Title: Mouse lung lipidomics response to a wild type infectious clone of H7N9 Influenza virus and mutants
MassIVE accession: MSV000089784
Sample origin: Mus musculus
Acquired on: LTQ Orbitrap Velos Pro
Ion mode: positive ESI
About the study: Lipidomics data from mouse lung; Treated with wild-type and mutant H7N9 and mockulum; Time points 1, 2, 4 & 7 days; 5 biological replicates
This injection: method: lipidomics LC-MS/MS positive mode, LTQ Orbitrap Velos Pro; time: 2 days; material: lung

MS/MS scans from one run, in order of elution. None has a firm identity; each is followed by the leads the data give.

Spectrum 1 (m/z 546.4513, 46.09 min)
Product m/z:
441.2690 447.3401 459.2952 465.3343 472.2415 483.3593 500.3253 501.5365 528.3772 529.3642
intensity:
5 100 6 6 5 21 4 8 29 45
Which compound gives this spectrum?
The ion is C34H60NO4+. A better scan would help confirm this. Much of the strong signal is not assigned to this ion.

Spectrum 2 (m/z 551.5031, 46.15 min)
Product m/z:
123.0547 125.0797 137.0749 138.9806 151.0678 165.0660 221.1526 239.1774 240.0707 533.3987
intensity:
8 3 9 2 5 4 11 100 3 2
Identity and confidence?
The ion is C35H67O4+. A better scan would help confirm this.

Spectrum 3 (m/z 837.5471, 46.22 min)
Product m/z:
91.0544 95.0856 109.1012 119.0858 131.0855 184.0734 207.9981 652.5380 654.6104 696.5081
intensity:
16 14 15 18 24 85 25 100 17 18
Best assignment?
By mass alone: 131.0855 C10H11+, 119.0858 C9H11+, 109.1012 C8H13+, 95.0856 C7H11+, 91.0544 C7H7+.

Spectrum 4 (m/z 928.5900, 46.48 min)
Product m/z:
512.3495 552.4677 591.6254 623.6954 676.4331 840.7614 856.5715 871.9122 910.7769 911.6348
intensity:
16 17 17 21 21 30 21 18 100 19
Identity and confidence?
Best ion formula, uncertain: C49H87NO13P+. A better scan would help confirm this. Much of the strong signal is not assigned to this ion.

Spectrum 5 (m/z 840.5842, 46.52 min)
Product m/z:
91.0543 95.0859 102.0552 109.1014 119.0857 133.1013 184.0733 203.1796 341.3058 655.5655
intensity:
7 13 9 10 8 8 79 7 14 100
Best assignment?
By mass alone: 133.1013 C10H13+, 119.0857 C9H11+, 109.1014 C8H13+, 102.0552 C4H8NO2+, 95.0859 C7H11+, 91.0543 C7H7+.

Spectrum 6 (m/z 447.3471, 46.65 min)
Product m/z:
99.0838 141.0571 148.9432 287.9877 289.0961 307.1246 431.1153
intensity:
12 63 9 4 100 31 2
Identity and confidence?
Best ion formula, uncertain: C28H47O4+. A better scan would help confirm this. Much of the strong signal is not assigned to this ion.

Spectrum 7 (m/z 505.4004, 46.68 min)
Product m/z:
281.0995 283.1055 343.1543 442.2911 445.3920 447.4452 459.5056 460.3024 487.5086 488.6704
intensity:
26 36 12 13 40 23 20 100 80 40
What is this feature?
Best ion formula, uncertain: C30H53N2O4+. A better scan would help confirm this. Much of the strong signal is not assigned to this ion.

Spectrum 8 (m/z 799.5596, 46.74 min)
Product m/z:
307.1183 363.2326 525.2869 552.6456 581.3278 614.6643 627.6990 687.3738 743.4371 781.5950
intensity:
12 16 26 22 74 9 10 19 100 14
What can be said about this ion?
Best ion formula, uncertain: C43H80N2O9P+. This ion alone may not settle the call. Much of the strong signal is not assigned to this ion.

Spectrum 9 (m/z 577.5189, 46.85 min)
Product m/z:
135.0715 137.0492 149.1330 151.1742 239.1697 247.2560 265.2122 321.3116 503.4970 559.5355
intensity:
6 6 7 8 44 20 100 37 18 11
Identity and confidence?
Best ion formula, uncertain: C37H69O4+.

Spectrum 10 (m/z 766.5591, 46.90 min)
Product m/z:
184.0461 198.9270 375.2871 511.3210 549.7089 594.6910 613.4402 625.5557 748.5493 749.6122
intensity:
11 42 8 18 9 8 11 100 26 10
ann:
[C4H10NO7+] [C2O9P+] - - - - - - [C40H79NO9P+ loss of H2O] -
Annotation?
Best ion formula, uncertain: C40H81NO10P+. A better scan would help confirm this.

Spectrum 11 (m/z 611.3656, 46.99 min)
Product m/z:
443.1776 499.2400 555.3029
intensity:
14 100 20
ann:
[C28H28O3P+] [C32H36O3P+] [C36H44O3P+ loss of C4H8]
Identity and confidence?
Best ion formula, uncertain: C40H52O3P+.
Possible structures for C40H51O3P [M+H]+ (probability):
- CC(C)(C)c1ccc(OP(Oc2ccc(-c3ccccc3)cc2)Oc2ccc(C(C)(C)C)cc2C(C)(C)C)c(C(C)(C)C)c1 (in silico), p=0.10
- something else, p=0.90

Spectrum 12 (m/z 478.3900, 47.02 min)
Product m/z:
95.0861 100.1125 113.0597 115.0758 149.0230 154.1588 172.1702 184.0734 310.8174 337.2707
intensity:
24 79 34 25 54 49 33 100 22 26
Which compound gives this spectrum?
By mass alone: 172.1702 C10H22NO+, 154.1588 C10H20N+, 115.0758 C6H11O2+, 113.0597 C6H9O2+, 100.1125 C6H14N+, 95.0861 C7H11+.

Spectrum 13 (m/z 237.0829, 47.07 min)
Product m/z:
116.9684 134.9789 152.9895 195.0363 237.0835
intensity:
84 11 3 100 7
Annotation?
Probably not a sample metabolite as such: calcium adduct ion, CaC8H21O3S+.

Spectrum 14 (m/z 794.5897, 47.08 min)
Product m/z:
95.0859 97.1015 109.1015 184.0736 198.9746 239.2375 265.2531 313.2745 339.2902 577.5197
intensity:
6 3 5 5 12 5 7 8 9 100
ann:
[C7H11+] - [C8H13+] [C5H15NO4P+] - [C16H31O+] [C18H33O+] [C19H37O3+] [C21H39O3+] [C37H69O4+]
Annotation?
Best ion formula, uncertain: C42H85NO10P+.

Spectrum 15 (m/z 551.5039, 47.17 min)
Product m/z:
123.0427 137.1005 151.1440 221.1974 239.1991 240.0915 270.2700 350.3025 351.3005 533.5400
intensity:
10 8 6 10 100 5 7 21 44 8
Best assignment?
The ion is C35H67O4+. A better scan would help confirm this.

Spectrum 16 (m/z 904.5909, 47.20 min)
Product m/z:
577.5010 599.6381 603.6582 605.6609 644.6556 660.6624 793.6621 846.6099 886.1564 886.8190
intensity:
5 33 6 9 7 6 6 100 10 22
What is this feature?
Best ion formula, uncertain: C47H87NO13P+.

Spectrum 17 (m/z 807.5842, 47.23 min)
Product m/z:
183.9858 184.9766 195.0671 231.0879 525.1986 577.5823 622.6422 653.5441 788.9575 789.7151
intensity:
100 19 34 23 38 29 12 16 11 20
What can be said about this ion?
Best ion formula, uncertain: C42H84N2O10P+. A better scan would help confirm this.

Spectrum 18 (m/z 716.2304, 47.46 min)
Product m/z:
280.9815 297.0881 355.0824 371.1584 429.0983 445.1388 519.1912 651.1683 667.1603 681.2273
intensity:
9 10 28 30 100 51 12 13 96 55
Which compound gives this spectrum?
Reads as siloxane background ion. A better scan would help confirm this.

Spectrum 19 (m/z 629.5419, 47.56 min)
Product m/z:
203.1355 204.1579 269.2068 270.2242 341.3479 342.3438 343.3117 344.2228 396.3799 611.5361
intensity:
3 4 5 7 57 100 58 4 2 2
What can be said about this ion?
Best ion formula, uncertain: C41H71O4+. The selected precursor is its M+2 isotope peak.

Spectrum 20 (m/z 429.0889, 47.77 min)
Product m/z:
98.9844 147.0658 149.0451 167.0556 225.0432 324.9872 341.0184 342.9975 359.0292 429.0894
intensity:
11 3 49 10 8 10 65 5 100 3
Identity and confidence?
Reads as siloxane background ion.

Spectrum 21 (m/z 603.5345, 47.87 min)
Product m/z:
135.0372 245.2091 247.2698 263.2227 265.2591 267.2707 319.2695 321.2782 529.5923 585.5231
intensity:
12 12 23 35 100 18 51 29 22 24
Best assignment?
Best ion formula, uncertain: C39H71O4+.

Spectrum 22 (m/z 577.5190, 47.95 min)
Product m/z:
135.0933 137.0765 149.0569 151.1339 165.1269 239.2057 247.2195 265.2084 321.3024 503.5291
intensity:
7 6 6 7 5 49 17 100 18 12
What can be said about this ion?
The ion is C37H69O4+. A better scan would help confirm this.

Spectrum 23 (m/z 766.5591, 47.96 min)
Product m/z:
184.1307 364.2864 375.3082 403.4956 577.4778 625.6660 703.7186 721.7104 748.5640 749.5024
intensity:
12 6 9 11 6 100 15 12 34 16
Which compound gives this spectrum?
Best ion formula, uncertain: C40H81NO10P+. Much of the strong signal is not assigned to this ion.

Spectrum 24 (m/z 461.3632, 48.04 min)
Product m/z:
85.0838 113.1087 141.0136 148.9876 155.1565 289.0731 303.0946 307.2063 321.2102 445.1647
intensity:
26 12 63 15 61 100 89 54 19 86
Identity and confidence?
Best ion formula, uncertain: C29H49O4+. A better scan would help confirm this. Much of the strong signal is not assigned to this ion.

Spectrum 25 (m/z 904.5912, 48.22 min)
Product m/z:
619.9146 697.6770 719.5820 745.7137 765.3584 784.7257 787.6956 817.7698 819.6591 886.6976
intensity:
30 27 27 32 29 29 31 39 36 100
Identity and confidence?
Best ion formula, uncertain: C47H87NO13P+. Much of the strong signal is not assigned to this ion.

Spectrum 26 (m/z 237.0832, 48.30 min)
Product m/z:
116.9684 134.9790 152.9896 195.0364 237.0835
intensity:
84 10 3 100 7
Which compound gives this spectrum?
Probably not a sample metabolite as such: calcium adduct ion, CaC8H21O3S+.

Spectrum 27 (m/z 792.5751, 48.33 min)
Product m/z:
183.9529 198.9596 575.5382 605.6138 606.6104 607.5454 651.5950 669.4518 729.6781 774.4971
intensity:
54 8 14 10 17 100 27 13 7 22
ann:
- - [C38H71O3+] - - [C35H76O5P+] [C41H79O5+] - - -
Which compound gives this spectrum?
A weak lead: PS 36:0, C42H82NO10P, [M+H]+.

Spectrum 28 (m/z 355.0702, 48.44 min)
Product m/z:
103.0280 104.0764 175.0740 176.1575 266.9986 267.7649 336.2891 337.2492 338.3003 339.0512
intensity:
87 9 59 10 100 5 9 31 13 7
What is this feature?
Reads as siloxane background ion. A better scan would help confirm this.

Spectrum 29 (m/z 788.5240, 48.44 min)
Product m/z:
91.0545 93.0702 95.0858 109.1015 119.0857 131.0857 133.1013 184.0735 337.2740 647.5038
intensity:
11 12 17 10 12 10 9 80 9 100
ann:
[C7H7+] [C7H9+] [C7H11+] [C8H13+] [C9H11+] [C10H11+] [C10H13+] [C5H15NO4P+] [C21H37O3+] [C43H67O4+]
Identity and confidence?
Best ion formula, uncertain: C45H75NO8P+. A better scan would help confirm this.

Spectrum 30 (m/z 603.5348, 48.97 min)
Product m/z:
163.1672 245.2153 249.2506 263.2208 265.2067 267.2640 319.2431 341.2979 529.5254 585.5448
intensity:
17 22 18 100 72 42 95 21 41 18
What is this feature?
Best ion formula, uncertain: C39H71O4+.
